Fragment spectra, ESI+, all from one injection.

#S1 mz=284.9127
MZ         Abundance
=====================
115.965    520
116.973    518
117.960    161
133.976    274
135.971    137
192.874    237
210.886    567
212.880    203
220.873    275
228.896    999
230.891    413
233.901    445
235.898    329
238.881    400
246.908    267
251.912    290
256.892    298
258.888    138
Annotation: Reads as inorganic or metal-containing ion. It comes off at 616 s.

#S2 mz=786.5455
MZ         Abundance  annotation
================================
117.093    12
157.119    7
175.136    14
186.126    9
233.177    8
331.215    12
337.108    10
429.287    8
447.298    21         C25H45NaO3P+
505.318    10
506.346    11
563.388    14
621.439    12         C38H63NaO3P+ (C6H15NO4 lost)
622.435    7          C37H62NNaO3P+ (C7H16O4 lost)
679.471    11
737.526    9
738.518    12         C43H74NNaO5P+ (CH4O2 lost)
786.548    999        precursor
Annotation: A weak lead: PC O-36:6, C44H78NO7P, [M+Na]+. Another ion of the same compound would help confirm this. It comes off at 572 s.

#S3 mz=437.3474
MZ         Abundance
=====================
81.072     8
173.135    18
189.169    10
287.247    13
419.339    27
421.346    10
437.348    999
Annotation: Ion formula probably C30H45O2+. A better scan would help confirm this. It comes off at 531 s.

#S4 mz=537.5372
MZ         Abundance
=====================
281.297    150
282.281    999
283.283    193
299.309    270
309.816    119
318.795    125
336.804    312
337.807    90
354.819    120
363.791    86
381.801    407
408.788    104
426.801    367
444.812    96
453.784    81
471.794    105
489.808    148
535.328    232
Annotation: Tentatively N-[2-(hexadecanoylamino)ethyl]hexadecanamide, CCCCCCCCCCCCCCCC(=O)NCCNC(=O)CCCCCCCCCCCCCCC or a related isomer (C34H68N2O2, [M+H]+). Some main peaks are unassigned, so the spectrum may be mixed. It comes off at 679 s.

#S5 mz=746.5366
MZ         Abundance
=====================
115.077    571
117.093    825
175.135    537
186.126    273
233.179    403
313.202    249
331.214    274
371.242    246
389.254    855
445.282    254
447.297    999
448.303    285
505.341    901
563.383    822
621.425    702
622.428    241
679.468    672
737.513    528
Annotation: By mass alone: 117.093 C6H13O2+. It comes off at 564 s.

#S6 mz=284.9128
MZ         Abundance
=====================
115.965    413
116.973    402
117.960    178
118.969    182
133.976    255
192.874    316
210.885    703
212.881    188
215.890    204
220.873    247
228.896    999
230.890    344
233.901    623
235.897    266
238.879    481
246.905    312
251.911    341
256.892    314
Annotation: Reads as inorganic or metal-containing ion. It comes off at 649 s.

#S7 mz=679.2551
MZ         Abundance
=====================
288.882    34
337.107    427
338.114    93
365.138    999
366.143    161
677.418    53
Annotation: Ranked ion formulas (unconfirmed): C40H39O10+, score 0.23; C33H43O15+, score 0.08. It comes off at 618 s.

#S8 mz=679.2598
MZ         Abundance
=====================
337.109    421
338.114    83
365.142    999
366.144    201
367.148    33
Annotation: Ranked ion formulas (unconfirmed): C33H43O15+, score 0.42. It comes off at 535 s.

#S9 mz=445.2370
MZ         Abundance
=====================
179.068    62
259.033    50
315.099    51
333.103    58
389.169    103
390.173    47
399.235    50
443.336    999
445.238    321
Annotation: Ion formula probably C20H39NaO7P+. Some main peaks are unassigned, so the spectrum may be mixed. It comes off at 695 s.

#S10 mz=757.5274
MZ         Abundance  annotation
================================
117.093    19         C6H13O2+
175.136    11
389.253    14
390.257    9
445.238    18
447.287    16
505.345    10
563.387    9
621.431    9
755.462    23
755.569    13
757.528    999        precursor
Annotation: Ion formula probably C42H75N2NaO6P+. Another ion of the same compound would help confirm this. It comes off at 560 s.

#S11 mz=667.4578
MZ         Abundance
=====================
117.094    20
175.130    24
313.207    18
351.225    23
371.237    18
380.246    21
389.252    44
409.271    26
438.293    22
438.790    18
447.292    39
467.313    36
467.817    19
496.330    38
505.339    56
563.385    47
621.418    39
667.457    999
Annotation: Neutral losses: C2H6O to 621.418. It comes off at 664 s.

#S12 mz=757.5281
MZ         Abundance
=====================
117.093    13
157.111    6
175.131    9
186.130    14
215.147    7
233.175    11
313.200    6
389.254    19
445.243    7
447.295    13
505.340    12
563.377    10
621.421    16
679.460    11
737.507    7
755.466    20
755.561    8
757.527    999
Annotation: Ion formula probably C42H75N2NaO6P+. Another ion of the same compound would help confirm this. It comes off at 561 s.

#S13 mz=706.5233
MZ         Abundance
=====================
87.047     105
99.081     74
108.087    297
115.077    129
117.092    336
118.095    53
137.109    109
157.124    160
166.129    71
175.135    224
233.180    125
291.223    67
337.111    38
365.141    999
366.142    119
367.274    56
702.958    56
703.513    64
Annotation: Ion formula probably C41H73NO6P+. Another ion of the same compound would help confirm this. It comes off at 551 s.

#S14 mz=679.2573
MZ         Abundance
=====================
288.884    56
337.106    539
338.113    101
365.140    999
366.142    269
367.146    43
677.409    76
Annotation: Ranked ion formulas (unconfirmed): C33H43O15+, score 0.34; C40H39O10+, score 0.23. It comes off at 638 s.

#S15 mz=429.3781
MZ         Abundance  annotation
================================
81.072     40
95.087     70         C7H11+
107.087    42         C8H11+
111.117    39         C8H15+
119.087    55         C9H11+
121.103    56         C9H13+
135.119    57         C10H15+
145.104    73
147.116    53         C11H15+
149.097    40         C10H13O+
157.102    56         C12H13+
159.119    56
163.117    55
175.113    117        C12H15O+
393.355    123        C29H45+ (2 H2O lost)
411.366    220        C29H47O+ (H2O lost)
412.369    54
429.378    999        precursor
Annotation: Tentatively CCC(CCC(C)C1CCC2C3C(=O)C=C4CC(O)CCC4(C)C3CCC12C)C(C)C or a related isomer (C29H48O2, [M+H]+). It comes off at 564 s.
Chance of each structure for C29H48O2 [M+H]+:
  CCC(CCC(C)C1CCC2C3C(=O)C=C4CC(O)CCC4(C)C3CCC12C)C(C)C, p=35%
  CCC(CCC(C)C1CCC2C3C(C=O)=C4CC(O)CCC4(C)C3CCC12C)C(C)C, p=7%
  Stigmastane-3,6-dione, CCC(CCC(C)C1CCC2C3CC(=O)C4CC(=O)CCC4(C)C3CCC12C)C(C)C, p=5%
  something else, p=53%

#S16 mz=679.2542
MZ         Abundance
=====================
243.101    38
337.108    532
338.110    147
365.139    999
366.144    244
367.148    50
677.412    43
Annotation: Ranked ion formulas (unconfirmed): C40H39O10+, score 0.12. It comes off at 614 s.

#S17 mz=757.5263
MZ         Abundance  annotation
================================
117.093    13         C6H13O2+
157.107    14
175.135    7
186.129    8          C13H16N+
215.147    9
233.178    8
273.187    7          C18H25O2+
389.255    21
447.296    10
505.342    23
563.385    10
564.393    8
621.423    20
679.469    10
680.474    5
737.515    11
755.460    9
757.526    999        precursor
Annotation: Ion formula probably C42H75N2NaO6P+. Another ion of the same compound would help confirm this. It comes off at 562 s.

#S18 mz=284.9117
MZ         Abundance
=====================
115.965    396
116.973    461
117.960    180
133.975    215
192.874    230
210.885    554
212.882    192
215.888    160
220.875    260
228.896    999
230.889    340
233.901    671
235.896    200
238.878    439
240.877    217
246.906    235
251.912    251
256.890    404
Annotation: Reads as inorganic or metal-containing ion. It comes off at 684 s.

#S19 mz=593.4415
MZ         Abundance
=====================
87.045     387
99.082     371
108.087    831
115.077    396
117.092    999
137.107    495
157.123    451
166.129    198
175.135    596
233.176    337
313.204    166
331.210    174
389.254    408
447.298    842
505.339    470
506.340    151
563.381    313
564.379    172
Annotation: By mass alone: 115.077 C6H11O2+, 99.082 C6H11O+, 87.045 C4H7O2+. It comes off at 627 s.

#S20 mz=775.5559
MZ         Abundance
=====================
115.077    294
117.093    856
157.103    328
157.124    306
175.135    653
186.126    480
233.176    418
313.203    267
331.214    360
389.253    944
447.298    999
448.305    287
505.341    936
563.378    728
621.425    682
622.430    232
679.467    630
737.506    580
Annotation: By mass alone: 157.124 C9H17O2+, 115.077 C6H11O2+. It comes off at 574 s.

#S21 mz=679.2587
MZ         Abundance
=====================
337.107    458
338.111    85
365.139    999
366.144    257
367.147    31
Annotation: Ranked ion formulas (unconfirmed): C33H43O15+, score 0.36. It comes off at 579 s.

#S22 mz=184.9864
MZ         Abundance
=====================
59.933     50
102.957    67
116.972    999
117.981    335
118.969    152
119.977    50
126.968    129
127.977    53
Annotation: Reads as inorganic or metal-containing ion. It comes off at 691 s.

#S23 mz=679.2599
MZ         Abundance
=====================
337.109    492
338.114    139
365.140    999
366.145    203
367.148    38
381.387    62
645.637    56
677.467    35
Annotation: Ranked ion formulas (unconfirmed): C33H43O15+, score 0.44. It comes off at 548 s.

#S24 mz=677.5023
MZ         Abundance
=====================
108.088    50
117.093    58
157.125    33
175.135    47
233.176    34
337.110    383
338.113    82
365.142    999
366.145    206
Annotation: Ion formula probably C37H70N2NaO7+. A better scan would help confirm this. It comes off at 538 s.

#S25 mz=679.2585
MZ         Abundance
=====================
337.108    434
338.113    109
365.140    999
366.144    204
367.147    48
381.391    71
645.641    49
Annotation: Ranked ion formulas (unconfirmed): C33H43O15+, score 0.43. It comes off at 551 s.

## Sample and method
Source: Homo sapiens
Mass spectrometer: maXis
Preparation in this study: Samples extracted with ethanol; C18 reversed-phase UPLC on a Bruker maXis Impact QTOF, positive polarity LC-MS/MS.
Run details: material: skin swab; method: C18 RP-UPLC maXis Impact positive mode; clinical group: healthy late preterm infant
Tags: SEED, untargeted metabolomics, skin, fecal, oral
